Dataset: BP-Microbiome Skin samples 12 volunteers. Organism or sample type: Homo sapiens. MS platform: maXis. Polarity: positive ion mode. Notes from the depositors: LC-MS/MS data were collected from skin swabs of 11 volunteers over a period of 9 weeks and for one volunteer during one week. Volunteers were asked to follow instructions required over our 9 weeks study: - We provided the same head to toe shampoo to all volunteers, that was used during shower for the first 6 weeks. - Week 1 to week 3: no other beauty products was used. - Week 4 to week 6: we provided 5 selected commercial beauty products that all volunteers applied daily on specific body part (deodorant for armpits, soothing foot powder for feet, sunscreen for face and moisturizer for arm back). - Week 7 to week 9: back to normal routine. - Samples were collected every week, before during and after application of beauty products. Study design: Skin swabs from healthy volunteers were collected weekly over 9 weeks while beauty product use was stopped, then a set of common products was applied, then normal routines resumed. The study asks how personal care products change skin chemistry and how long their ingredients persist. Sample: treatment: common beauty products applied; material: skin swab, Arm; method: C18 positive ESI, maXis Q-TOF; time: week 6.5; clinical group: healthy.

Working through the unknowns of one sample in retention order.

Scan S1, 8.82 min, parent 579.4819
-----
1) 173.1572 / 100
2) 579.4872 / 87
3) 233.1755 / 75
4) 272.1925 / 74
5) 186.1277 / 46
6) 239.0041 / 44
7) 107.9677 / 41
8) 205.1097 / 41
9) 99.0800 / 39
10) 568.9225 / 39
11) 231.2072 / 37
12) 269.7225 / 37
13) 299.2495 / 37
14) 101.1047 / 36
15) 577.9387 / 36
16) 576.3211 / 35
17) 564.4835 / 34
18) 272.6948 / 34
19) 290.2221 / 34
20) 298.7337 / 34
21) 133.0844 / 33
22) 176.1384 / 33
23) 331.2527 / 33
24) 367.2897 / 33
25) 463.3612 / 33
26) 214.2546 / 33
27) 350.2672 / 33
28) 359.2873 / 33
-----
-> Best ion formula, uncertain: C32H67O8+. A better scan would help confirm this. Much of the strong signal is not assigned to this ion.

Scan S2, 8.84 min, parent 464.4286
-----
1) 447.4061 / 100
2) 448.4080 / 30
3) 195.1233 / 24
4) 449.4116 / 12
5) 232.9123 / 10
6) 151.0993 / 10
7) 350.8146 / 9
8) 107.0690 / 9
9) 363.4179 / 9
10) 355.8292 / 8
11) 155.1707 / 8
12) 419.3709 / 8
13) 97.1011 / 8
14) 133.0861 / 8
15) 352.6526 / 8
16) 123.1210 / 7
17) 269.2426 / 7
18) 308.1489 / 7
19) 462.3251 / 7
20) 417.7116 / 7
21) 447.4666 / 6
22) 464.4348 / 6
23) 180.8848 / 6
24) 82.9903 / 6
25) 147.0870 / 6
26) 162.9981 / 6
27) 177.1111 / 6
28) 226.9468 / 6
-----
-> Ion C26H58NO5+, likely [M+NH4]+ of C26H54O5; structure open. A better scan would help confirm this.
Peak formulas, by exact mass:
  97.1011 C7H13+
  107.0690 C4H11O3+
  195.1233 C8H19O5+
  419.3709 C24H51O5+
  447.4061 C26H55O5+
  464.4348 C26H58NO5+ (precursor)
Possible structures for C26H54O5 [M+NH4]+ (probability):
  24% 2-[2-[2-(2-octadecoxyethoxy)ethoxy]ethoxy]ethanol, CCCCCCCCCCCCCCCCCCOCCOCCOCCOCCO
  76% something else

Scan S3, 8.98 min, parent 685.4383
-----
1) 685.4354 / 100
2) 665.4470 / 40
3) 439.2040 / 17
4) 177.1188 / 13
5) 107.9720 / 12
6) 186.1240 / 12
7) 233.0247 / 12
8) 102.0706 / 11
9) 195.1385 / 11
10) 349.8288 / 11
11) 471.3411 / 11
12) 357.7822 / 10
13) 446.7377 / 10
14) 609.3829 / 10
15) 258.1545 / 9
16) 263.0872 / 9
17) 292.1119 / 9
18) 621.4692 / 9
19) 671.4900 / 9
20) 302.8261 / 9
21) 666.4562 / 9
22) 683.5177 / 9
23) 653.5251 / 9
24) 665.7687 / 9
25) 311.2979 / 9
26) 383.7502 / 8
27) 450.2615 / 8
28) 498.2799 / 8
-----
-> Best ion formula, uncertain: C42H63NaO4P+. Another ion of the same compound would help confirm this.

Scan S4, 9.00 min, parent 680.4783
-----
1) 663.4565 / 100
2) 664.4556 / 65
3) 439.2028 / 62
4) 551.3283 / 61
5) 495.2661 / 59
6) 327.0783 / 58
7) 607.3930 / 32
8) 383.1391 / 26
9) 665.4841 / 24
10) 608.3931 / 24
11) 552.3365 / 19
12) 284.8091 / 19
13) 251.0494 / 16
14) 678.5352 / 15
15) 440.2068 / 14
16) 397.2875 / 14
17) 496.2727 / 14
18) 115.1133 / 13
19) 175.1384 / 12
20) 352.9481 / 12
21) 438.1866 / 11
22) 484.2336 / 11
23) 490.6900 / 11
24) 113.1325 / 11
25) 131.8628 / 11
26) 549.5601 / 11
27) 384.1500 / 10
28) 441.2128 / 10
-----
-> Likely Tris(2,4-di-tert-butylphenyl)phosphate, CC(C)(C)c1ccc(OP(=O)(Oc2ccc(C(C)(C)C)cc2C(C)(C)C)Oc2ccc(C(C)(C)C)cc2C(C)(C)C)c(C(C)(C)C)c1 (C42H63O4P, [M+NH4]+). A better scan would help confirm this.
Peak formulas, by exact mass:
  113.1325 C8H17+
  383.1391 C22H24O4P+
  439.2028 C26H32O4P+
  495.2661 C30H40O4P+
  551.3283 C34H48O4P+
  607.3930 C38H56O4P+
  663.4565 C42H64O4P+
Possible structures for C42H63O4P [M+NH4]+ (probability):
  75% Tris(2,4-di-tert-butylphenyl)phosphate, CC(C)(C)c1ccc(OP(=O)(Oc2ccc(C(C)(C)C)cc2C(C)(C)C)Oc2ccc(C(C)(C)C)cc2C(C)(C)C)c(C(C)(C)C)c1
  25% something else

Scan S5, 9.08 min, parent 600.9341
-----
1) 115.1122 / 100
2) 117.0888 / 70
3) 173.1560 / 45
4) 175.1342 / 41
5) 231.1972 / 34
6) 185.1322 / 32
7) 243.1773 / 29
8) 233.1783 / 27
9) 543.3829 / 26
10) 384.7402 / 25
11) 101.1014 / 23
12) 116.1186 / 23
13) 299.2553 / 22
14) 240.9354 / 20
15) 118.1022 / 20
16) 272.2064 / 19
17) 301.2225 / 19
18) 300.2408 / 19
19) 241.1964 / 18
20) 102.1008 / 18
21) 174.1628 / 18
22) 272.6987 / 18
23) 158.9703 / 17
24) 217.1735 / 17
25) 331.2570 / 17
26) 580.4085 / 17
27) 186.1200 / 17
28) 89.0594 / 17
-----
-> By mass alone: 116.1186 C5H14N3+, 89.0594 C4H9O2+. No confident formula. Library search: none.

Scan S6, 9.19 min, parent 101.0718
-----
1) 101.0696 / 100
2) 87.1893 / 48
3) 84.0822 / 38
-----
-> Best ion formula, uncertain: C4H9N2O+. A better scan would help confirm this.

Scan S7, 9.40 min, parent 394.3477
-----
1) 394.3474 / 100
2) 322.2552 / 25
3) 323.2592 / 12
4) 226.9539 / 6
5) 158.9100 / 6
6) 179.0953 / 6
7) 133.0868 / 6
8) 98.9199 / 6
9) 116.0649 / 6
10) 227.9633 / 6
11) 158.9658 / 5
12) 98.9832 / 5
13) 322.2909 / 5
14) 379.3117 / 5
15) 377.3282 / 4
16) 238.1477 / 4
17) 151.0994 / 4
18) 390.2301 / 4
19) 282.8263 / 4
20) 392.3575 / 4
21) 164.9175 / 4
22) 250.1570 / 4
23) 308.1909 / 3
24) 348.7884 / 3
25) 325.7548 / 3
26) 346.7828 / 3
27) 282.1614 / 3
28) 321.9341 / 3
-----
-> The ion is C28H44N+. A better scan would help confirm this.

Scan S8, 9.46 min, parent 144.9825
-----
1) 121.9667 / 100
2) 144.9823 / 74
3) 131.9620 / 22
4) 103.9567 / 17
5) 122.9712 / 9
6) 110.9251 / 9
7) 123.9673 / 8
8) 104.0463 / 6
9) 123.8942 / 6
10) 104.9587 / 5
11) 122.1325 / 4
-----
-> Best ion formula, uncertain: C5H2N2NaS+. A better scan would help confirm this. Much of the strong signal is not assigned to this ion.

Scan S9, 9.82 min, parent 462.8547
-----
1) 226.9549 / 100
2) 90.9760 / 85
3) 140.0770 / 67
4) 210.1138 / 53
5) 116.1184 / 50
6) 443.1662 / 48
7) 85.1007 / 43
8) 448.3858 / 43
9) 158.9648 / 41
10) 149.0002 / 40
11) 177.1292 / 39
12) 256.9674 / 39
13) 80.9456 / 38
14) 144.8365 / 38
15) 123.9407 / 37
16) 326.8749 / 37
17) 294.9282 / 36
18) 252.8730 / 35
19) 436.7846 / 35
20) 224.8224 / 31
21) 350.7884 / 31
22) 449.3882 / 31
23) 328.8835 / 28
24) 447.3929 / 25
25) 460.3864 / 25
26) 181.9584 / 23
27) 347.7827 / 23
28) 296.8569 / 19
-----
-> By mass alone: 116.1184 C5H14N3+, 85.1007 C6H13+. No confident formula. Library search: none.

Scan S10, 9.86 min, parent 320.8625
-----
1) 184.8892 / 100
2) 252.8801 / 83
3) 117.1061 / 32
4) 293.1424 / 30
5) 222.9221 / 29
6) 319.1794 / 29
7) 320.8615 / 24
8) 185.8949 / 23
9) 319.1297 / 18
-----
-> Likely inorganic or metal-containing ion. A better scan would help confirm this.

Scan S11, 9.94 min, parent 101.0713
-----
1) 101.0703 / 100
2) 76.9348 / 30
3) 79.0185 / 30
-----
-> Best ion formula, uncertain: C4H9N2O+. A better scan would help confirm this.

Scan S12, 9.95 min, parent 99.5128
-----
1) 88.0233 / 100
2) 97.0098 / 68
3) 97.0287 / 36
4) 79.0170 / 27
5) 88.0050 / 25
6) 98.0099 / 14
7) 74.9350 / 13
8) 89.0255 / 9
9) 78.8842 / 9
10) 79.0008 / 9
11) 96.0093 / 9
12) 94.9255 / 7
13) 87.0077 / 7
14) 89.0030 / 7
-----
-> No confident formula. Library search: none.

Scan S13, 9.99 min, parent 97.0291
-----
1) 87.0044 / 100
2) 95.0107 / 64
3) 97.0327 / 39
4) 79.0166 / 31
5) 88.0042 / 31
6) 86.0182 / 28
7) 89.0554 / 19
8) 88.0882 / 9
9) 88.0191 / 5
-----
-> Best ion formula, uncertain: C5H5O2+. A better scan would help confirm this. Much of the strong signal is not assigned to this ion.

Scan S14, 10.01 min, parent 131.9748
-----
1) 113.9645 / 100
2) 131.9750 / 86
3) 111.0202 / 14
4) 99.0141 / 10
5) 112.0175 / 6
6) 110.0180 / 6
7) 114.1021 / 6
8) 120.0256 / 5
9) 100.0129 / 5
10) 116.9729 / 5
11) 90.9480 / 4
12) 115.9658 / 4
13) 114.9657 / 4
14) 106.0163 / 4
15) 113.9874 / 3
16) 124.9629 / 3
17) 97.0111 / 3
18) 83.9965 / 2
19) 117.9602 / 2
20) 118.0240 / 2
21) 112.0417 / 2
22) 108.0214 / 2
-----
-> Likely iron adduct ion: FeC2H6NO2+. A better scan would help confirm this.
